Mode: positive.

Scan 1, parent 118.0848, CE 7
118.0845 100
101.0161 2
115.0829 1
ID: Composition C5H12NO2+; not identified further. A better scan would help confirm this. RT = 17.5 min

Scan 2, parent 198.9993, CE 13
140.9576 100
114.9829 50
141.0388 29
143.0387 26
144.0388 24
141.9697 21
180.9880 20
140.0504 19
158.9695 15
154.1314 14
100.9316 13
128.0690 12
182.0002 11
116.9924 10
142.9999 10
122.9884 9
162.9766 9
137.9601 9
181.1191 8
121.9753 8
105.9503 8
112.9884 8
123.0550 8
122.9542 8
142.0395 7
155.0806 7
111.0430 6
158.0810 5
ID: Ion formula probably C4H8O7P+. A better scan would help confirm this. Some main peaks are unassigned, so the spectrum may be mixed. RT = 19.6 min

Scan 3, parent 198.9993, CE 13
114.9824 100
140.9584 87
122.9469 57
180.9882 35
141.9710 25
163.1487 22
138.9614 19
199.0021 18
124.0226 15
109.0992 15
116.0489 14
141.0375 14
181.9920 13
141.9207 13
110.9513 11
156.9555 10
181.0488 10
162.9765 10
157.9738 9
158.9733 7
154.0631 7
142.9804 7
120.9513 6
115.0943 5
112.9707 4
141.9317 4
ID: Mass differences fit H2O to 180.9882. RT = 18.4 min

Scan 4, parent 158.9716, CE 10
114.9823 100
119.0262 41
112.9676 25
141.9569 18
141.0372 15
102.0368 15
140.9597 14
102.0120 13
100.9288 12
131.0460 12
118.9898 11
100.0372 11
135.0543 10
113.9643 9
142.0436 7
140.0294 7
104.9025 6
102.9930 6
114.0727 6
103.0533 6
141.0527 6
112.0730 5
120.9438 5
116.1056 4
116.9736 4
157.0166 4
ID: Mass differences fit H2O to 140.9597, CO2 to 114.9823. RT = 17.8 min

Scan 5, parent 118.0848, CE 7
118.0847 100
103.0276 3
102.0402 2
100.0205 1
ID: Ion formula probably C5H12NO2+. RT = 22.3 min

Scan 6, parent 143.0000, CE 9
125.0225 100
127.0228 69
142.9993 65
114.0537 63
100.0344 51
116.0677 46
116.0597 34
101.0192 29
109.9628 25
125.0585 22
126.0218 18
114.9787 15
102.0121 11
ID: Unassigned. RT = 21.4 min

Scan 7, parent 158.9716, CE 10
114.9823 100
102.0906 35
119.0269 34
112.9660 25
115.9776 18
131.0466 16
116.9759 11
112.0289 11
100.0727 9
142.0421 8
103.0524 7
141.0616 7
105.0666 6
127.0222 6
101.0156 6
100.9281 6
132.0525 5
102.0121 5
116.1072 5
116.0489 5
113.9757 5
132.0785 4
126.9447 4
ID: Mass differences fit CO2 to 114.9823, CH2O2 to 112.9660. RT = 17.3 min

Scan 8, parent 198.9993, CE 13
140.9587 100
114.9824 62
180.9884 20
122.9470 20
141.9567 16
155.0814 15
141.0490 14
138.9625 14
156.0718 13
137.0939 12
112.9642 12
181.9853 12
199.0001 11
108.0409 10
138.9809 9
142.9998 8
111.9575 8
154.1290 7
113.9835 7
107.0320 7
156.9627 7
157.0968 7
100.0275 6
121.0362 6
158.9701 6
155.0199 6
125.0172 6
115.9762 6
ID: Mass differences fit H2O to 180.9884. By mass alone: 107.0320 C3H7O4+. RT = 19.0 min

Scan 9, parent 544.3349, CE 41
184.0705 100 C5H15NO4P+
104.1058 52 C5H14NO+
124.9961 8
126.0005 5
271.1579 5
258.1058 5 C8H21NO6P+
184.1643 5
117.1362 4
ID: Likely the lipid LPC 20:4 (C28H50NO7P, [M+H]+). Estimated probability 0.86. RT = 17.1 min

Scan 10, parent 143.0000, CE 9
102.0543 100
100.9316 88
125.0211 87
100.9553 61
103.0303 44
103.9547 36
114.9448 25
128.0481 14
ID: No confident match or formula. RT = 20.2 min

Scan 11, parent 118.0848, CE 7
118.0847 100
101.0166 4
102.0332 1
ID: Ion formula probably C5H12NO2+. A better scan would help confirm this. RT = 22.1 min

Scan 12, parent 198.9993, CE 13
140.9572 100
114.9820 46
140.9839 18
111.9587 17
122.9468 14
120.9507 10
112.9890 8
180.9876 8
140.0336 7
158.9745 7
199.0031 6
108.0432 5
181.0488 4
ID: Likely inorganic or metal-containing ion. A better scan would help confirm this. Estimated probability 0.78. RT = 17.7 min

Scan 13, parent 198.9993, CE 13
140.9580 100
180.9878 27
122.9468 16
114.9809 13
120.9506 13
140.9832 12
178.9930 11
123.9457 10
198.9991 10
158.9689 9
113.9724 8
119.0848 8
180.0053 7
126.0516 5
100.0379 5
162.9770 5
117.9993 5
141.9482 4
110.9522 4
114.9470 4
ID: Likely inorganic or metal-containing ion. A better scan would help confirm this. Estimated probability 0.78. RT = 17.9 min

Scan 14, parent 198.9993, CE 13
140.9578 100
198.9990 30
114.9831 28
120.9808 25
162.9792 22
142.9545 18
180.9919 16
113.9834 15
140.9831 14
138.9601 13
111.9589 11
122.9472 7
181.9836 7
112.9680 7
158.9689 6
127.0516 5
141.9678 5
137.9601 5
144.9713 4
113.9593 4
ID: Likely inorganic or metal-containing ion. A better scan would help confirm this. Estimated probability 0.78. RT = 18.3 min

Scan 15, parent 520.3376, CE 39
184.0711 100 C5H15NO4P+
104.1055 57 C5H14NO+
124.9978 11 C2H6O4P+
146.9795 6
166.0597 6
105.1094 4
ID: Likely formula C26H50NO7P ([M+H]+, ion C26H51NO7P+). Class: Glycerophospholipids. Estimated probability 0.95. RT = 17.1 min

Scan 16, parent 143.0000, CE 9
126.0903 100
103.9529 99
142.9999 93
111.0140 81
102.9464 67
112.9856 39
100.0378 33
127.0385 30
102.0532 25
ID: No confident match or formula. RT = 19.8 min

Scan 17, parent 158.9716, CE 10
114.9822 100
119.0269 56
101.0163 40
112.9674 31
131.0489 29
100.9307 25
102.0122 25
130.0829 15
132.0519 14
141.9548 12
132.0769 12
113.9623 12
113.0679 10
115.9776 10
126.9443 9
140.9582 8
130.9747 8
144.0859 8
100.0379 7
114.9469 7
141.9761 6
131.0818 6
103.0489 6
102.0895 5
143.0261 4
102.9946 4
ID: Mass differences fit CO2 to 114.9822. RT = 17.6 min

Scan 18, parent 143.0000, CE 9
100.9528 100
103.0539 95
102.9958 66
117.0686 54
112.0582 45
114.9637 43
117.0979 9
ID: Mass differences fit C3H6 to 100.9528. RT = 20.4 min

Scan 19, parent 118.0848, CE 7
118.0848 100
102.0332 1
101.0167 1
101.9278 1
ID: Ion formula probably C5H12NO2+. RT = 20.7 min

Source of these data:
Source: Homo sapiens
Instrument: Agilent 6550 QTOF
Material: follicular fluid
Method: RPLC positive mode
Sample metadata: sample source: Follicular fluid; fertility status: Control
Title: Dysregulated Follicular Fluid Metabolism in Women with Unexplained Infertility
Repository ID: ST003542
